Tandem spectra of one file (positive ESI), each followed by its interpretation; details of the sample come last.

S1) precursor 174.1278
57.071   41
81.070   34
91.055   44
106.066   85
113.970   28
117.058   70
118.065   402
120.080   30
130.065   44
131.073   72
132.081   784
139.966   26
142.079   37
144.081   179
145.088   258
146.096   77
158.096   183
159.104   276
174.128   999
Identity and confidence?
Likely 2,2,4-Trimethyl-1,2-dihydroquinoline, CC1=CC(C)(C)Nc2ccccc21 or a close isomer (C12H15N, [M+H]+). Likely class: Quinolines and derivatives. Estimated probability 0.73. Retention 13.5 min.
Structure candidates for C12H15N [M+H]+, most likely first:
- 2,2,4-Trimethyl-1,2-dihydroquinoline, CC1=CC(C)(C)Nc2ccccc21: 0.48
- other: 0.52
Peak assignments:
- m/z 174.128 precursor
- m/z 159.104 C11H13N+•
- m/z 158.096 C11H12N+
- m/z 146.096 C10H12N+
- m/z 145.088 C10H11N+•
- m/z 144.081 C10H10N+
- m/z 132.081 C9H10N+
- m/z 130.065 C9H8N+
- m/z 118.065 C8H8N+
- m/z 106.066 C7H8N+
- m/z 91.055 C7H7+
- m/z 81.070 C6H9+
- m/z 57.071 C4H9+

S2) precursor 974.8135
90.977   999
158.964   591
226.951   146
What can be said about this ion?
Probably not a sample metabolite as such: salt cluster ion, C14H14O28Na15+. Estimated probability 0.79. Retention 13.2 min.

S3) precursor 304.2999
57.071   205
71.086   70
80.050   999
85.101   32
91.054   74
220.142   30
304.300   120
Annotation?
[M]+ of C21H38N; a weak lead is Benzododecinium, CCCCCCCCCCCC[N+](C)(C)Cc1ccccc1 or something close to it. Estimated probability 0.61. Retention 13.1 min.
Structure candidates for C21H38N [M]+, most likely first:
- Benzododecinium, CCCCCCCCCCCC[N+](C)(C)Cc1ccccc1: 0.61
- Cetylpyridinium, CCCCCCCCCCCCCCCC[n+]1ccccc1: 0.06
- other: 0.33
Peak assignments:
- m/z 304.300 precursor
- m/z 91.054 C7H7+
- m/z 80.050 C5H6N+
- m/z 71.086 C5H11+
- m/z 57.071 C4H9+

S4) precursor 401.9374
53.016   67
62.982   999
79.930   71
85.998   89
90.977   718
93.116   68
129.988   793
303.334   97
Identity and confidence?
Likely inorganic or metal-containing ion. Estimated probability 0.80. Retention 12.4 min.

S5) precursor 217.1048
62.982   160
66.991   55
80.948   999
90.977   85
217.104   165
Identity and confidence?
Likely inorganic or metal-containing ion. A better scan would help confirm this. Estimated probability 0.78. Retention 13.2 min.

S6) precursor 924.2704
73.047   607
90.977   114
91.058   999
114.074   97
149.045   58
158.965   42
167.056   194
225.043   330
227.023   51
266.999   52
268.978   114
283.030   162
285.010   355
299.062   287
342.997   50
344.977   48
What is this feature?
Likely siloxane background ion. Estimated probability 0.95. Retention 13.8 min.

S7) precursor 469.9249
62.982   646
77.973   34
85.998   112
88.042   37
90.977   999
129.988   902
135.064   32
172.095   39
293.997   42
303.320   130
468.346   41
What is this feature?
Likely inorganic or metal-containing ion. Estimated probability 0.80. Retention 13.4 min.

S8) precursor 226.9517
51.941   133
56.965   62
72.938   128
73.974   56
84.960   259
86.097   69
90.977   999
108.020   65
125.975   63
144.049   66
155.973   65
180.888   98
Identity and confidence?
Likely inorganic or metal-containing ion. Estimated probability 0.65. Retention 14.0 min.

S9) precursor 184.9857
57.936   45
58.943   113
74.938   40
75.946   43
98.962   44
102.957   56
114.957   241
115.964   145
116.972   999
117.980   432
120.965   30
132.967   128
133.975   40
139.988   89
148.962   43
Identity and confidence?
Likely inorganic or metal-containing ion. Estimated probability 0.80. Retention 14.0 min.

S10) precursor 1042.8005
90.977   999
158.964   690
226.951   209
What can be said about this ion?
Probably not a sample metabolite as such: salt cluster ion, C15H11O26F6Na14+. Estimated probability 0.68. Retention 12.9 min.

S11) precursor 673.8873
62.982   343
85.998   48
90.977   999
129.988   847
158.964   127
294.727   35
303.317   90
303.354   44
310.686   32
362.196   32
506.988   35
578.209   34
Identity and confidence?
Likely inorganic or metal-containing ion. Estimated probability 0.80. Retention 13.7 min.

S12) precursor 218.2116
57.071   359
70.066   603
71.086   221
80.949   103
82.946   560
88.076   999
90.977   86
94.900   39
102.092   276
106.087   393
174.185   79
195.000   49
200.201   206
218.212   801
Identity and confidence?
Tentatively 2-[2-hydroxyethyl(octyl)amino]ethanol, CCCCCCCCN(CCO)CCO (C12H27NO2, [M+H]+). Likely class: Organonitrogen compounds. Estimated probability 0.58. Retention 13.9 min.
Structure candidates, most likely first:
- 2-[2-hydroxyethyl(octyl)amino]ethanol, CCCCCCCCN(CCO)CCO as [M+H]+: 0.58
- Dodecanoic acid, CCCCCCCCCCCC(=O)O as [M+NH4]+: 0.07
- other: 0.35
Peak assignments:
- m/z 218.212 precursor
- m/z 200.201 C12H26NO+
- m/z 174.185 C10H24NO+
- m/z 106.087 C4H12NO2+
- m/z 102.092 C5H12NO+
- m/z 88.076 C4H10NO+
- m/z 71.086 C5H11+
- m/z 70.066 C4H8N+
- m/z 57.071 C4H9+

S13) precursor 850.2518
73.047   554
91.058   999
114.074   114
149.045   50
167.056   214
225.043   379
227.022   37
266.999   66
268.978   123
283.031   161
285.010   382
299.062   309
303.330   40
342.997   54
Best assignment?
Likely siloxane background ion. Estimated probability 0.95. Retention 12.6 min.

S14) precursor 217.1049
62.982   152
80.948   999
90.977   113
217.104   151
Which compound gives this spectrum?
Likely inorganic or metal-containing ion. A better scan would help confirm this. Estimated probability 0.78. Retention 13.9 min.

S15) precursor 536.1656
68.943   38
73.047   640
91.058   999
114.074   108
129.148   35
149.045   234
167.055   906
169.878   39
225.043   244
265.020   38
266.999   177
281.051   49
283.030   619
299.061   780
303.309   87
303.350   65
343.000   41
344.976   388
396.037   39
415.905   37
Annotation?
Likely siloxane background ion. A better scan would help confirm this. Estimated probability 0.93. Retention 13.1 min.

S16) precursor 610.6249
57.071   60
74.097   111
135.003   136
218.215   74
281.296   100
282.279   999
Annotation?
Tentative formulas, best first: C38H80N3O2+ 0.24. Retention 13.9 min.

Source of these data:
Instrument: Q Exactive HF
Preparation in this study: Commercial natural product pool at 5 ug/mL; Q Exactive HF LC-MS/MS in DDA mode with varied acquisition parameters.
Sample: method: DDA, NCE 50; material: commercial natural products pool; dose: 5 ug/mL
Data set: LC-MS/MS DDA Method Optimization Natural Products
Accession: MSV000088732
